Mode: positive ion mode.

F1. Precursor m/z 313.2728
>30%	57.071 [C4H9+], 84.960, 91.055 [C7H7+], 248.901, 313.274 [C19H37O3+ precursor]
10-30%	57.034 [C3H5O+], 71.086 [C5H11+], 81.071 [C6H9+], 83.086 [C6H11+], 85.102 [C6H13+], 95.086 [C7H11+], 109.101 [C8H13+], 113.964, 149.023, 192.911, 266.912, 271.917
<10%	55.055 [C4H7+], 67.055 [C5H7+], 69.071 [C5H9+], 97.102 [C7H13+], 164.917, 174.900, 193.028, 210.921, 229.903, 257.248 [C16H33O2+ loss of C3H4O], 305.079
Interpretation: A weak lead: MG 16:0, C19H38O4, [M+H-H2O]+. (p = 0.53). Elutes at 355 s.

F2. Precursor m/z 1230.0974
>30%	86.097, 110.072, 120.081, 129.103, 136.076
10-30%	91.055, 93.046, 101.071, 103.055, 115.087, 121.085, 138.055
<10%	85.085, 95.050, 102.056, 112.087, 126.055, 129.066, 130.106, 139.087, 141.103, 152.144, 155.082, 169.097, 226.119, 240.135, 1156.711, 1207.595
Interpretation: By mass alone: 152.144 C10H18N+, 129.066 C5H9N2O2+, 120.081 C8H10N+, 115.087 C5H11N2O+, 112.087 C5H10N3+, 110.072 C5H8N3+, 103.055 C8H7+, 102.056 C4H8NO2+, 101.071 C4H9N2O+, 95.050 C6H7O+, 93.046 C5H5N2+, 91.055 C7H7+, 86.097 C5H12N+. Possible markers: 120.081 (phenylalanine immonium), 110.072 (histidine immonium), 91.055 (benzyl or tropylium). Elutes at 357 s.

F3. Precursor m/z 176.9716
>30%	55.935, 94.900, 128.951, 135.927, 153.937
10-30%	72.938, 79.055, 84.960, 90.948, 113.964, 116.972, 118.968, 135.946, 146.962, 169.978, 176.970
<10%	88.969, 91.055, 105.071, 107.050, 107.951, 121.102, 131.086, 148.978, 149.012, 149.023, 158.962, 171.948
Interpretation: Likely inorganic or metal-containing ion. (p = 0.80). Elutes at 358 s.

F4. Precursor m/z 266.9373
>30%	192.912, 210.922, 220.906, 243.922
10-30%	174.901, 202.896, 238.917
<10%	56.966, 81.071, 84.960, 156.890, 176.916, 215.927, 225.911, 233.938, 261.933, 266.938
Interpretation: Likely inorganic or metal-containing ion. (p = 0.80). Elutes at 359 s.

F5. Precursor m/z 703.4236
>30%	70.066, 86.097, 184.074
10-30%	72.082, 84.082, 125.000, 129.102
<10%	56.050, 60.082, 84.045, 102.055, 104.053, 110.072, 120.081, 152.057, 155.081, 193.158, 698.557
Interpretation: By mass alone: 86.097 C5H12N+, 84.082 C5H10N+, 84.045 C4H6NO+, 72.082 C4H10N+, 70.066 C4H8N+. Possible markers: 84.082 (lysine or pipecolate immonium), 70.066 (proline immonium). Elutes at 360 s.

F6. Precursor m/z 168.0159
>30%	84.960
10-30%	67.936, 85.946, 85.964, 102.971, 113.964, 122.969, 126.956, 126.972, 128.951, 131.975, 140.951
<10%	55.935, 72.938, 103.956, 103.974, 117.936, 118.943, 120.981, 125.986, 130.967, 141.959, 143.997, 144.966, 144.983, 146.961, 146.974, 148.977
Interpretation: Likely inorganic or metal-containing ion. (p = 0.80). Elutes at 372 s.

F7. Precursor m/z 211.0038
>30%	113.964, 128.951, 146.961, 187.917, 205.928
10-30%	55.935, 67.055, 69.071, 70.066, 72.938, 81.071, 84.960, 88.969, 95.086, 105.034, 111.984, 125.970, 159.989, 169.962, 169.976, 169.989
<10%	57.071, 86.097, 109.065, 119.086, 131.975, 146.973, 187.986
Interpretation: Likely inorganic or metal-containing ion. (p = 0.80). Elutes at 378 s.

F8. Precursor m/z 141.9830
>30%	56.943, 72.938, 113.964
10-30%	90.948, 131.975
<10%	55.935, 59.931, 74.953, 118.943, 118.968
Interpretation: Likely inorganic or metal-containing ion. (p = 0.80). Elutes at 379 s.

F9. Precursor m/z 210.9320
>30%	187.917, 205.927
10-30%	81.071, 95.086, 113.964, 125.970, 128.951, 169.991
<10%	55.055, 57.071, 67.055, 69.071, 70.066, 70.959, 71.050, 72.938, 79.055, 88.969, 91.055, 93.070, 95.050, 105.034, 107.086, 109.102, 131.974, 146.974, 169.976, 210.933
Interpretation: Probably not a sample metabolite as such: iron adduct ion, FeC7H2NO2Na+. (p = 0.88). Elutes at 391 s.

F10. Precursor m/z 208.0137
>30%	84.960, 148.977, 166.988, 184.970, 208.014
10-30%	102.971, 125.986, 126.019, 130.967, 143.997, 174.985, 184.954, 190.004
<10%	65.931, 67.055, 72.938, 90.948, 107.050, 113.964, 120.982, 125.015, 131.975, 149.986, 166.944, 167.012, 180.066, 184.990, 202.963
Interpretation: Likely inorganic or metal-containing ion. (p = 0.80). Elutes at 399 s.

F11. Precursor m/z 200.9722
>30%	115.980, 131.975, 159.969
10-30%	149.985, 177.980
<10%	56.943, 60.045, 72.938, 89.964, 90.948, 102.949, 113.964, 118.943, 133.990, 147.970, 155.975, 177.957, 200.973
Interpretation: Likely inorganic or metal-containing ion. (p = 0.80). Elutes at 420 s.

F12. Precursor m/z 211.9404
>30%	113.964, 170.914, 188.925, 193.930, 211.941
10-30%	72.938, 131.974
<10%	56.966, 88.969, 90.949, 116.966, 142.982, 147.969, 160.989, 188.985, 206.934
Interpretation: Likely inorganic or metal-containing ion. (p = 0.80). Elutes at 424 s.

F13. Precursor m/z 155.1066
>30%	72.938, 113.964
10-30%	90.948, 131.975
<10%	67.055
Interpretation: Ion formula probably C9H15O2+. The call may need more than this one scan. Much of the strong signal is not assigned to this ion. Elutes at 438 s.

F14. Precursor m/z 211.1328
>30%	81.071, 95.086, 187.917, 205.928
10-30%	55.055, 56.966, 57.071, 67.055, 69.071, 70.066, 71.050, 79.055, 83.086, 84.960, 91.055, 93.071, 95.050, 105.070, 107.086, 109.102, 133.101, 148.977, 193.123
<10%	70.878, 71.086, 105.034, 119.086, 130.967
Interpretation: Mass differences fit H2O to 193.123. By mass alone: 133.101 C10H13+, 119.086 C9H11+, 109.102 C8H13+, 107.086 C8H11+, 105.070 C8H9+, 95.086 C7H11+, 95.050 C6H7O+, 93.071 C7H9+, 91.055 C7H7+, 83.086 C6H11+, 81.071 C6H9+, 79.055 C6H7+, 71.086 C5H11+, 71.050 C4H7O+, 69.071 C5H9+, 67.055 C5H7+, 57.071 C4H9+, 55.055 C4H7+. Elutes at 450 s.

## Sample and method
Organism: Mus musculus
MS platform: Q Exactive Plus
Treatment: influenza A virus infection
Method: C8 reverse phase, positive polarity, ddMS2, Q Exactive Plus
Latitude and longitude as deposited: 35.19 N, 97.44 W
Material: lung tissue
Health: influenza
Extract: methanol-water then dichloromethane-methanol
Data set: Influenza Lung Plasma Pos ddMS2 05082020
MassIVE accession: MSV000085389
